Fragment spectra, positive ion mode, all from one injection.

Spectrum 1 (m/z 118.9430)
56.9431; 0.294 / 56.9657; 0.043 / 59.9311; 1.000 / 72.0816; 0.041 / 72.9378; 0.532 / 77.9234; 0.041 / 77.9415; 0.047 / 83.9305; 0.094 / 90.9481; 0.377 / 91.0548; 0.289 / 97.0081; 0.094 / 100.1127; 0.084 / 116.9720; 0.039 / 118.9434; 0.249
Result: Likely inorganic or metal-containing ion. It comes off at 1.0 min. Energy setting: 60.

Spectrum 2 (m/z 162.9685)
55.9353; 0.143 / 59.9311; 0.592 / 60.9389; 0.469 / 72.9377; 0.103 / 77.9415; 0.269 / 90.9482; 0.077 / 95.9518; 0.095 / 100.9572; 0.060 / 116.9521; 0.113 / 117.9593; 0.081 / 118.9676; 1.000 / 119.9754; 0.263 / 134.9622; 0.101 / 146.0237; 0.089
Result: Likely inorganic or metal-containing ion. The spectrum may be mixed. It comes off at 1.0 min. Energy setting: 60.

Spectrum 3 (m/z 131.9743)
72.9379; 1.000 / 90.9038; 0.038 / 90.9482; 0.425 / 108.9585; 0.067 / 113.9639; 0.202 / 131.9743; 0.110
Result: Likely inorganic or metal-containing ion. It comes off at 1.0 min. Energy setting: 60.

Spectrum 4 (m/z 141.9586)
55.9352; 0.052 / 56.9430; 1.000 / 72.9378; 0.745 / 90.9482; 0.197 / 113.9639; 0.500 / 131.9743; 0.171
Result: Likely inorganic or metal-containing ion. It comes off at 1.0 min. Energy setting: 60.

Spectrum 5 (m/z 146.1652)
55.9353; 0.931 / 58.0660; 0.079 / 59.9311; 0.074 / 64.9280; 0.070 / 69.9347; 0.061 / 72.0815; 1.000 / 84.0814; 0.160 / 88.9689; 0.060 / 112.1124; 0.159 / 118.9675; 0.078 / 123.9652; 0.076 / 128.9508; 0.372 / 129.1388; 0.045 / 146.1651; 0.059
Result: [M+H]+ of C7H19N3, probably spermidine, NCCCCNCCCN. Some main peaks are unassigned, so the spectrum may be mixed. It comes off at 1.1 min. Energy setting: 60.

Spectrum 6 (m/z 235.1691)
57.0708; 1.000 "C4H9+" / 65.9835; 0.067 / 72.9381; 0.244 / 96.8926; 0.078 / 113.9645; 0.077 / 148.9581; 0.081 / 175.0095; 0.069 / 179.1064; 0.136 "C11H15O2+ loss of C4H8" / 235.1692; 0.733 "precursor"
Result: Tentatively 3,5-Ditert-butyl-4-hydroxybenzaldehyde, CC(C)(C)c1cc(C=O)cc(C(C)(C)C)c1O (C15H22O2, [M+H]+). It comes off at 1.1 min. Energy setting: 60.
Candidates for C15H22O2 [M+H]+, with the chance of each: 0.51 3,5-Ditert-butyl-4-hydroxybenzaldehyde, CC(C)(C)c1cc(C=O)cc(C(C)(C)C)c1O; 0.10 3,5-Di-tert-butylsalicylaldehyde, CC(C)(C)c1cc(C=O)c(O)c(C(C)(C)C)c1; 0.39 not listed

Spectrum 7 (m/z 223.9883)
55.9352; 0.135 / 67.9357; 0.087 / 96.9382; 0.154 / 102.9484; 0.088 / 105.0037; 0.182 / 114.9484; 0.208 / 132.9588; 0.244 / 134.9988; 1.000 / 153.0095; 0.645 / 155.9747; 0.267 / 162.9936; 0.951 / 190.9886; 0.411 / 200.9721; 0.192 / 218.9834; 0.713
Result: Likely inorganic or metal-containing ion. A better scan would help confirm this. It comes off at 1.1 min. Energy setting: 60.

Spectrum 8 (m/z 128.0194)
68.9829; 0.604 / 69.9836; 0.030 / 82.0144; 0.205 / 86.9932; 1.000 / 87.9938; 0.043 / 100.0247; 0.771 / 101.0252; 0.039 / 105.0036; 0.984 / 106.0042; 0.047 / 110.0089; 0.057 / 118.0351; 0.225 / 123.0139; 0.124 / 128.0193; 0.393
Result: Likely magnesium adduct ion: MgC3H6NO3+. It comes off at 1.1 min. Energy setting: 60.

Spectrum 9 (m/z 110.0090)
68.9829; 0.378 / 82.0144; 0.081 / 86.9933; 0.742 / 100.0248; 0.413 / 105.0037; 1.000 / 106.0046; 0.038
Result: Likely magnesium adduct ion: MgC3H4NO2+. It comes off at 1.1 min. Energy setting: 60.

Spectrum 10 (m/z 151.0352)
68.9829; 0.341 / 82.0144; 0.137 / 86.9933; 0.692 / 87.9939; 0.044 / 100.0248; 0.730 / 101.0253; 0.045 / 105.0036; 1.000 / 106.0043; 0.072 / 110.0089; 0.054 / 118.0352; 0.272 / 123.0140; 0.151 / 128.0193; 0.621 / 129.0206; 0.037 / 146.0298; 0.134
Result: Likely magnesium adduct ion: MgC5H7N2O2+. It comes off at 1.1 min. Energy setting: 60.

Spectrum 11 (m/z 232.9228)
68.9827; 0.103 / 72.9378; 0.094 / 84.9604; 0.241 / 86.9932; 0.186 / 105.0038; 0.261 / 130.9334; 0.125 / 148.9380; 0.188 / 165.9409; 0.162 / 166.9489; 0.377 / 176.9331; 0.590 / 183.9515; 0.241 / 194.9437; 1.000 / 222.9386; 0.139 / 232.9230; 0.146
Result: Likely inorganic or metal-containing ion. It comes off at 1.2 min. Energy setting: 60.

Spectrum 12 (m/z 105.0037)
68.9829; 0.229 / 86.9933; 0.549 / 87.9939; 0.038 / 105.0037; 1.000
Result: Likely magnesium adduct ion: MgCH5O4+. It comes off at 1.2 min. Energy setting: 60.

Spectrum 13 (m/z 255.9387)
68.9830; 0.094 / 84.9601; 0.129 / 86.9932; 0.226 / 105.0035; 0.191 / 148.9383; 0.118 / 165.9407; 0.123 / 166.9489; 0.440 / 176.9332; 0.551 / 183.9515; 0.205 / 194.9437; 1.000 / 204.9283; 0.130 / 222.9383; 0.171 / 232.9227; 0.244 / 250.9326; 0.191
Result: Likely inorganic or metal-containing ion. It comes off at 1.2 min. Energy setting: 60.

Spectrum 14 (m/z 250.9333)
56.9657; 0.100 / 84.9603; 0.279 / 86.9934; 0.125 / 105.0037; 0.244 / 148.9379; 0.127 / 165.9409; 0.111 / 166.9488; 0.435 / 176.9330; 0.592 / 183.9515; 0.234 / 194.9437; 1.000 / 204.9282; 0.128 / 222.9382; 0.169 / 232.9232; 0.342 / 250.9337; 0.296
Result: Likely inorganic or metal-containing ion. It comes off at 1.2 min. Energy setting: 60.

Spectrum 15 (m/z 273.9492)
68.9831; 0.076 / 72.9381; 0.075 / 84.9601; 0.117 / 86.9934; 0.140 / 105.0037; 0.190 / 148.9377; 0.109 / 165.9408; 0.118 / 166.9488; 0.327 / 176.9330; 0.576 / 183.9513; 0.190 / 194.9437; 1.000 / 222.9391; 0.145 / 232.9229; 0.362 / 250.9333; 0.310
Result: Likely inorganic or metal-containing ion. It comes off at 1.2 min. Energy setting: 60.

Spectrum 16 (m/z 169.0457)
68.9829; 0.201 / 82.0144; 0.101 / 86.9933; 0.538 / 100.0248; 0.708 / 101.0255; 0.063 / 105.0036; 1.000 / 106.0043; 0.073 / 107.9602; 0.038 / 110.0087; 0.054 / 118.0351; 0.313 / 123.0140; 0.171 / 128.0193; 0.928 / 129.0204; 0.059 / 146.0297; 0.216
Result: Likely magnesium adduct ion: MgC5H9N2O3+. It comes off at 1.2 min. Energy setting: 60.

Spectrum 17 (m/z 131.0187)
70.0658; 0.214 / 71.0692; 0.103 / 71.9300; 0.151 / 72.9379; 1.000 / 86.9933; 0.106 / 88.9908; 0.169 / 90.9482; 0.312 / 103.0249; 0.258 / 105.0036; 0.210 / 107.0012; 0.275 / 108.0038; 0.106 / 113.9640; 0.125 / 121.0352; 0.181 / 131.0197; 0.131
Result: Not annotated. The spectrum may be mixed. It comes off at 1.2 min. Energy setting: 60.

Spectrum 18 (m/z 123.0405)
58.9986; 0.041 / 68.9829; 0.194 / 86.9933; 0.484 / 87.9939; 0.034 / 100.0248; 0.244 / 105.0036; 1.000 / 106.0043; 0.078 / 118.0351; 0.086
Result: Likely magnesium adduct ion: MgC4H7N2O+. A better scan would help confirm this. It comes off at 1.2 min. Energy setting: 60.

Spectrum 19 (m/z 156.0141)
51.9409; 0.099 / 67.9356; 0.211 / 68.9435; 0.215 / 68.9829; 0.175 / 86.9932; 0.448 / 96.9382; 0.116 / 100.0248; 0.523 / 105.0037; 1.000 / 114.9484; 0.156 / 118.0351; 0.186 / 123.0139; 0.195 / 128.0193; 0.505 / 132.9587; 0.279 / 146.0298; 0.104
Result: Likely magnesium adduct ion: MgC4H6NO4+. It comes off at 1.2 min. Energy setting: 60.

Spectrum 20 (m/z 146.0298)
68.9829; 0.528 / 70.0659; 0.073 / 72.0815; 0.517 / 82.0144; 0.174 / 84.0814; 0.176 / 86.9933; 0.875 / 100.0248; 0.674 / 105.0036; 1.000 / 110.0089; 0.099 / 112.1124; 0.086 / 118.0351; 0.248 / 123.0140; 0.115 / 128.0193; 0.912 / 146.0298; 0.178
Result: Likely magnesium adduct ion: MgC3H8NO4+. It comes off at 1.2 min. Energy setting: 60.

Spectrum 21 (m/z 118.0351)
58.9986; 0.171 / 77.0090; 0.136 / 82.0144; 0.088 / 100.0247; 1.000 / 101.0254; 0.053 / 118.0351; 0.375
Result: Likely magnesium adduct ion: MgC2H8NO3+. It comes off at 1.2 min. Energy setting: 60.

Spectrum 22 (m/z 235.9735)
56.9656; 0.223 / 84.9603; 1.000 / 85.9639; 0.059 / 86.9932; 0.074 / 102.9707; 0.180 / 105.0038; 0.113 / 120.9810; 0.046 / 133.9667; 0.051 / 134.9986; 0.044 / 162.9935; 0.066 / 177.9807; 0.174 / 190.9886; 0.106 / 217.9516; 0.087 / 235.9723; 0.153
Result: Likely inorganic or metal-containing ion. It comes off at 1.2 min. Energy setting: 60.

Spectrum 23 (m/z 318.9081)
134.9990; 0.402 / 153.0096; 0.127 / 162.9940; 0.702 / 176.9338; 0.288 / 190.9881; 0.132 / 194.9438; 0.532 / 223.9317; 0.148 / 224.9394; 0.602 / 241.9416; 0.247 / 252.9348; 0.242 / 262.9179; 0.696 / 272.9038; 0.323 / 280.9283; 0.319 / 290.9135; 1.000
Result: Likely inorganic or metal-containing ion. It comes off at 1.3 min. Energy setting: 60.

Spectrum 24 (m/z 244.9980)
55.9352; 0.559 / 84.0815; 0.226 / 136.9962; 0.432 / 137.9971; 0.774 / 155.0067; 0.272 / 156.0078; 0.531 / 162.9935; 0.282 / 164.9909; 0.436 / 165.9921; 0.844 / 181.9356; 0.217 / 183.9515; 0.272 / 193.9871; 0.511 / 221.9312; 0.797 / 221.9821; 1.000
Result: Likely inorganic or metal-containing ion. A better scan would help confirm this. The spectrum may be mixed. It comes off at 1.3 min. Energy setting: 60.

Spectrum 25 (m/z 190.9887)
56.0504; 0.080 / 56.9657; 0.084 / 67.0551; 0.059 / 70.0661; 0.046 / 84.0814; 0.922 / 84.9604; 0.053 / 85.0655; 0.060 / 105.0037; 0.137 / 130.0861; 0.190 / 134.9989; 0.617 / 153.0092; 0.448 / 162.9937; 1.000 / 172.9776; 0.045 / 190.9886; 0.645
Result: Mass differences fit CO to 162.9937. It comes off at 1.3 min. Energy setting: 60.

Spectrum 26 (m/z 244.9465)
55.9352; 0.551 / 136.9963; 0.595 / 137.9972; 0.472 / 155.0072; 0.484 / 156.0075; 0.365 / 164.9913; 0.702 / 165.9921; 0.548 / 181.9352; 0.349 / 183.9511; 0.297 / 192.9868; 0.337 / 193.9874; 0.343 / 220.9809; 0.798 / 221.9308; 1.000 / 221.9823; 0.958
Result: Mass differences fit SO3 to 164.9913. The spectrum may be mixed. It comes off at 1.3 min. Energy setting: 60.

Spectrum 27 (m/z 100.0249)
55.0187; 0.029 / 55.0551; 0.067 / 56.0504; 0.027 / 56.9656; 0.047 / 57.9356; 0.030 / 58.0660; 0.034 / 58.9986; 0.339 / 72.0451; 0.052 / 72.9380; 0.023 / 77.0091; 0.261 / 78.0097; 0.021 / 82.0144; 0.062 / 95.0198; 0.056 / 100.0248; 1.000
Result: Mass differences fit H2O to 82.0144. It comes off at 1.4 min. Energy setting: 60.

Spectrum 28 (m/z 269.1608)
56.0504; 0.055 "C3H6N+" / 92.0499; 0.163 "C6H6N+" / 95.0610; 0.099 "C5H7N2+" / 96.0685; 0.118 / 109.0765; 0.092 "C6H9N2+" / 119.0607; 0.823 "C7H7N2+" / 120.0684; 0.055 / 121.0762; 0.253 "C7H9N2+" / 136.0870; 0.452 "C7H10N3+" / 137.0709; 0.064 "C7H9N2O+" / 147.0556; 0.159 "C8H7N2O+" / 164.0819; 1.000 "C8H10N3O+" / 210.0872; 0.743 "C9H12N3O3+ loss of C3H9N"
Result: Ion formula probably C12H21N4O3+. It comes off at 1.4 min. Energy setting: 60.

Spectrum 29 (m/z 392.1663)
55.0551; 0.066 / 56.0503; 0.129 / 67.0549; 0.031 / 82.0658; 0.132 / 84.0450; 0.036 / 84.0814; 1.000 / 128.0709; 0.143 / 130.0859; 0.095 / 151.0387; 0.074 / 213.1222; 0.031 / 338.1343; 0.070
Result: Ranked ion formulas (unconfirmed): C15H26N3O9+ (65% of fragment height). If right, neutral C15H25N3O9, [M+H]+. Assuming C15H26N3O9+: fragments: 151.0387 C8H7O3+, 130.0859 C6H12NO2+, 128.0709 C6H10NO2+, 84.0814 C5H10N+, 82.0658 C5H8N+, 56.0503 C3H6N+, 55.0551 C4H7+. It comes off at 1.4 min. Energy setting: 60.

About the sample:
Organism or sample type: Rattus norvegicus
MS platform: Thermo Q Exactive Orbitrap
Health: CCl4-induced liver fibrosis
Material: feces
Dose: 100 mg/kg body weight
Time: 2 weeks
Run details: chromatography: Reversed phase; ACQUITY UPLC HSS T3 (100 x 2.1mm, 1.8um); treatment: 40% CCl4 + corn oil(Two times each week)
Data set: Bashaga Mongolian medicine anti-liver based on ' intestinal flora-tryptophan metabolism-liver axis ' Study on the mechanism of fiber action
